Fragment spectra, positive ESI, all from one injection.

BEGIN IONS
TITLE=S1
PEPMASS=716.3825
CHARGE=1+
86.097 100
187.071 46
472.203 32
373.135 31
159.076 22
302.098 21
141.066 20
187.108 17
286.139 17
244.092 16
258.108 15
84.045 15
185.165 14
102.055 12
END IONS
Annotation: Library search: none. No confident formula. Fragments with one fitting formula: 159.076 C6H11N2O3+, 141.066 C6H9N2O2+, 102.055 C4H8NO2+, 86.097 C5H12N+, 84.045 C4H6NO+. Eluted at 287 s.

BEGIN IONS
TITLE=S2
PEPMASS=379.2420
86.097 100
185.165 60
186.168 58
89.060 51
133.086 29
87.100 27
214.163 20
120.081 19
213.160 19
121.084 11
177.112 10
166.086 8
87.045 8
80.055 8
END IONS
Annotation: C20H32N3O4+; most likely C20H31N3O4 as [M+H]+. No structure assigned. What was isolated is the M+1 isotope of that ion. Eluted at 298 s.

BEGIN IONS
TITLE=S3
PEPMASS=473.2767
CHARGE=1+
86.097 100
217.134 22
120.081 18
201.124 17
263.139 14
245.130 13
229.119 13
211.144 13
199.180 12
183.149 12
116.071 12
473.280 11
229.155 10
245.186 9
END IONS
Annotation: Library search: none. No confident formula. Fragments with one fitting formula: 120.081 C8H10N+, 116.071 C5H10NO2+, 86.097 C5H12N+. Eluted at 303 s.

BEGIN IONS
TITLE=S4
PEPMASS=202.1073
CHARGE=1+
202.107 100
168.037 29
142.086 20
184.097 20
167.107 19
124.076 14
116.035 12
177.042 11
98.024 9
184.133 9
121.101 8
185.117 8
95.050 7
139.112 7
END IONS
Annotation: Ion formula C9H16NO4+; adduct and structure open. Eluted at 309 s.

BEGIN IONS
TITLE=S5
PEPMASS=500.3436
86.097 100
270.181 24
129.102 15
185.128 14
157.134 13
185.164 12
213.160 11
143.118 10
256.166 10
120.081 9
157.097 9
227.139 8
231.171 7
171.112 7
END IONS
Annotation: Ion formula probably C24H46N5O6+. Eluted at 315 s.

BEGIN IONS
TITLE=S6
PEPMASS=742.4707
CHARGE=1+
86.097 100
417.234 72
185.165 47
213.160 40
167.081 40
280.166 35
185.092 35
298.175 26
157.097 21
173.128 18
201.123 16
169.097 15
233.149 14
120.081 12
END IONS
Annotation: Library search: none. Formula candidates: C35H64N7O10+, score 0.16. Fragments with one fitting formula: 173.128 C8H17N2O2+, 169.097 C8H13N2O2+, 167.081 C8H11N2O2+, 157.097 C7H13N2O2+, 120.081 C8H10N+, 86.097 C5H12N+. Eluted at 317 s.

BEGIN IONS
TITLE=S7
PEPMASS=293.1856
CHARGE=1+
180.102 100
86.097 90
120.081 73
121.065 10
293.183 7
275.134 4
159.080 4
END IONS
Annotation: Tentatively COC(=O)C(Cc1ccccc1)NC(=O)C(N)CC(C)C or a related isomer (C16H24N2O3, [M+H]+). Likely class: Carboxylic acids and derivatives. Eluted at 318 s.
Chance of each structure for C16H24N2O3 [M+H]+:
- COC(=O)C(Cc1ccccc1)NC(=O)C(N)CC(C)C, p=69%
- something else, p=31%

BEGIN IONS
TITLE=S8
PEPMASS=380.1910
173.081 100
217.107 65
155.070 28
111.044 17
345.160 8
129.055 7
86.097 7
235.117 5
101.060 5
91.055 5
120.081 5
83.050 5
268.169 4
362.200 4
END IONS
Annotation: [M+NH4]+ of C16H26O9, probably O=C(O)CCCCC(=O)OCCOCCOC(=O)CCCCC(=O)O. Eluted at 333 s.
Chance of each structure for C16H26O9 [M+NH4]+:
- O=C(O)CCCCC(=O)OCCOCCOC(=O)CCCCC(=O)O, p=76%
- something else, p=24%

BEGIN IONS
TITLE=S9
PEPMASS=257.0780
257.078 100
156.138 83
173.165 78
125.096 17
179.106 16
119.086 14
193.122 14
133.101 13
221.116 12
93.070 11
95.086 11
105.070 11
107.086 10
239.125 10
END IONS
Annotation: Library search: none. No confident formula. Fragments with one fitting formula: 119.086 C9H11+, 107.086 C8H11+, 105.070 C8H9+, 95.086 C7H11+, 93.070 C7H9+. Eluted at 335 s.

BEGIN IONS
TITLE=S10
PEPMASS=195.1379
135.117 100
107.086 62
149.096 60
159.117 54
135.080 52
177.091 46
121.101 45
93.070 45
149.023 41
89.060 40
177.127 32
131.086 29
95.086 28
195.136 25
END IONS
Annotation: C12H19O2+; most likely C12H18O2 as [M+H]+. No structure assigned. Eluted at 344 s.
Chance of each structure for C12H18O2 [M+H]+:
- Myrtenyl acetate, CC(=O)OCC1=CCC2CC1C2(C)C, p=12%
- something else, p=88%

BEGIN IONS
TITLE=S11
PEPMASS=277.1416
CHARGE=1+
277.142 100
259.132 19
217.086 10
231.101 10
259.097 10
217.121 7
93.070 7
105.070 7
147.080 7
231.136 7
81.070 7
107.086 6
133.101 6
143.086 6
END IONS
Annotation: Ion formula probably C14H22NaO4+. A better scan would help confirm this. Eluted at 349 s.

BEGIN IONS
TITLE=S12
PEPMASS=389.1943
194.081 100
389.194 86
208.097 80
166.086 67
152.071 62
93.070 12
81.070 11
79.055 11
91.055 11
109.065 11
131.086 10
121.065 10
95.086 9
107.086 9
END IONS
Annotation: Ion formula probably C20H30NaO6+. Eluted at 376 s.

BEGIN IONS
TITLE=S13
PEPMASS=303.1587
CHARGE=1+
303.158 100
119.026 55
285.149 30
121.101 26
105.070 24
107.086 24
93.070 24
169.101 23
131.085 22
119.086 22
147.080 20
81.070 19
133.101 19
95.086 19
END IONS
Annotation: Ion formula C18H23O4+; adduct and structure open. Eluted at 382 s.

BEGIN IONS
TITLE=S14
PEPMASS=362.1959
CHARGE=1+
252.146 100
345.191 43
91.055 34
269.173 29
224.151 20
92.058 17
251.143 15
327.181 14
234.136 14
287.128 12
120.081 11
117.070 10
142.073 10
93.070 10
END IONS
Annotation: C20H28NO5+; most likely C20H24O5 as [M+NH4]+. No structure assigned. Eluted at 388 s.

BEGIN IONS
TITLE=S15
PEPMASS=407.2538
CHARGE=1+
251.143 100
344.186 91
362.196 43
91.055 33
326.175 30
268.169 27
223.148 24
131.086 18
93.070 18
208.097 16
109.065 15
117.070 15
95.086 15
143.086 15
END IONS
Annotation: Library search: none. Formula candidates: C22H35N2O5+, score 0.48. Losses from the precursor: C2H7N to 362.196. Fragments with one fitting formula: 143.086 C11H11+, 117.070 C9H9+, 109.065 C7H9O+, 95.086 C7H11+, 93.070 C7H9+, 91.055 C7H7+. Eluted at 392 s.

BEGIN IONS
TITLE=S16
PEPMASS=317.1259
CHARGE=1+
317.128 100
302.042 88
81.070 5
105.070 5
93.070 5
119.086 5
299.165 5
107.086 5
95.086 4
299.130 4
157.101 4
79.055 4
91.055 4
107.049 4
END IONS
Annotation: Ion formula probably C18H18N2NaO2+. Another ion of the same compound would help confirm this. Eluted at 396 s.

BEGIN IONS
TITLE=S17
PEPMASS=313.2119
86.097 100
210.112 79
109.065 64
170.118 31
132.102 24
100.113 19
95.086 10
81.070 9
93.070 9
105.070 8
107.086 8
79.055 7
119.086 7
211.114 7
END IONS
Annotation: Ion formula probably C16H29N2O4+. Eluted at 399 s.

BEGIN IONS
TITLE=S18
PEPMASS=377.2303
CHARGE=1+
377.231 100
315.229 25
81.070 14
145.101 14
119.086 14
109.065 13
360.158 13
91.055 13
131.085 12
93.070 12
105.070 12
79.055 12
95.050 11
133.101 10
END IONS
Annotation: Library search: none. No confident formula. Fragments with one fitting formula: 119.086 C9H11+, 109.065 C7H9O+, 105.070 C8H9+, 95.050 C6H7O+, 93.070 C7H9+, 91.055 C7H7+, 81.070 C6H9+, 79.055 C6H7+. Eluted at 430 s.

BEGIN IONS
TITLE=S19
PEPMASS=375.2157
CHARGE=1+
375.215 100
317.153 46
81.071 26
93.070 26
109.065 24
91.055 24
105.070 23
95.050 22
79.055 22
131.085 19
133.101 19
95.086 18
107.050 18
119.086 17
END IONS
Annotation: C22H31O5+; most likely C22H30O5 as [M+H]+. No structure assigned. Eluted at 444 s.

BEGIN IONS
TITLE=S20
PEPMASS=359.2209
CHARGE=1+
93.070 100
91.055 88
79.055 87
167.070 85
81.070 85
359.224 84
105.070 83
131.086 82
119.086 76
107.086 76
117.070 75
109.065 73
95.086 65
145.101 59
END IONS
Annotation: Ion formula probably C20H32NaO4+. Eluted at 455 s.

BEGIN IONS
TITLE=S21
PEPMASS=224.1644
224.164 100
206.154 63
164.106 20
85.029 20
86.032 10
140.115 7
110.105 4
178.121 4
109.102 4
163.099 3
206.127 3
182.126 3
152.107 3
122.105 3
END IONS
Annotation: C13H22NO2+; most likely C13H21NO2 as [M+H]+. No structure assigned. A better scan would help confirm this. Eluted at 476 s.

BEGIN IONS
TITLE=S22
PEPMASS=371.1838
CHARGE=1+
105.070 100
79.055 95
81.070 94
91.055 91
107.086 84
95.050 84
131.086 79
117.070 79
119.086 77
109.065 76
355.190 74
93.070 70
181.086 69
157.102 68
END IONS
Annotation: Ion formula probably C20H28NaO5+. A better scan would help confirm this. Eluted at 482 s.

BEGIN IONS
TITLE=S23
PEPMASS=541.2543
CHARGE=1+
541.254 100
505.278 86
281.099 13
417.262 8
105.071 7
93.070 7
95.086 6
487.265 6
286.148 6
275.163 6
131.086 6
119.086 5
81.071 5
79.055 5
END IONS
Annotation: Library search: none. No confident formula. Losses from the precursor: HCl to 505.278. Fragments with one fitting formula: 119.086 C9H11+, 105.071 C8H9+, 95.086 C7H11+, 93.070 C7H9+. Eluted at 484 s.

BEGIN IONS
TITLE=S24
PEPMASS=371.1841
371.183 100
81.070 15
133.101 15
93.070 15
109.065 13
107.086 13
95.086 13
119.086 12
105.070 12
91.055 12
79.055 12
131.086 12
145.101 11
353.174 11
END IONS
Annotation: Ion formula probably C22H27O5+. A better scan would help confirm this. Eluted at 510 s.

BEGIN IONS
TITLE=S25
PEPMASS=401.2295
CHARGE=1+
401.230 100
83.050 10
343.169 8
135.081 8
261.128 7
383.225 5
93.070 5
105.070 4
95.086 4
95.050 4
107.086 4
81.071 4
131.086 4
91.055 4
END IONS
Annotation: C22H34NaO5+; most likely C22H34O5 as [M+Na]+. No structure assigned. Eluted at 518 s.

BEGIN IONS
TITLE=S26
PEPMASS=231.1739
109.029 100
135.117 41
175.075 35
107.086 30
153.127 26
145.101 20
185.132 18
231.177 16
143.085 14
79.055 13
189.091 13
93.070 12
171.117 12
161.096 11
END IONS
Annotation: Ion formula C16H23O+; adduct and structure open. Eluted at 527 s.

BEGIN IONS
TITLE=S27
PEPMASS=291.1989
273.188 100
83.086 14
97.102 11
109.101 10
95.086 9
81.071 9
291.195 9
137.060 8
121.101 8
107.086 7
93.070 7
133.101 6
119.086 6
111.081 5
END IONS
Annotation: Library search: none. Formula candidates: C15H31O3S+, score 0.66. Top candidate: [M+H]+ of C15H30O3S. Losses from the precursor: H2O to 273.188. Fragments with one fitting formula: 97.102 C7H13+, 83.086 C6H11+, 81.071 C6H9+. Eluted at 529 s.

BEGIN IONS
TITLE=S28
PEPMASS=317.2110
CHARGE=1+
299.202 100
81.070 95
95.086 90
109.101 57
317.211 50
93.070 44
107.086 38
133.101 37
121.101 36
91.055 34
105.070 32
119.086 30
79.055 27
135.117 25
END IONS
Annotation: Ion formula C20H29O3+; adduct and structure open. Eluted at 566 s.
Chance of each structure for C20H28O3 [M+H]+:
- Cafestol, CC12CCc3occc3C1CCC13CC(CCC12)C(O)(CO)C3, p=16%
- hydroxyretinoate, CC(C=CC1=C(C)C(O)CCC1(C)C)=CC=CC(C)=CC(=O)O, p=7%
- C=CC1(C)CC2CCC3C(C)(C(=O)O)CCCC3(C)C2=CC1=O, p=4%
- something else, p=73%

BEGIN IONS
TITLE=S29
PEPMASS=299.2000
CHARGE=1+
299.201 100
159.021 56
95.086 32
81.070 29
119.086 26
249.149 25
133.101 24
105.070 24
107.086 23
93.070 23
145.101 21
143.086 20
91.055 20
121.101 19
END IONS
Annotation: Ion formula C20H27O2+; adduct and structure open. Eluted at 567 s.
Chance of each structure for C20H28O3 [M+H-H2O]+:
- Cafestol, CC12CCc3occc3C1CCC13CC(CCC12)C(O)(CO)C3, p=16%
- something else, p=84%

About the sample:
Source given for the study: environmental samples
Instrument: Q Exactive
Preparation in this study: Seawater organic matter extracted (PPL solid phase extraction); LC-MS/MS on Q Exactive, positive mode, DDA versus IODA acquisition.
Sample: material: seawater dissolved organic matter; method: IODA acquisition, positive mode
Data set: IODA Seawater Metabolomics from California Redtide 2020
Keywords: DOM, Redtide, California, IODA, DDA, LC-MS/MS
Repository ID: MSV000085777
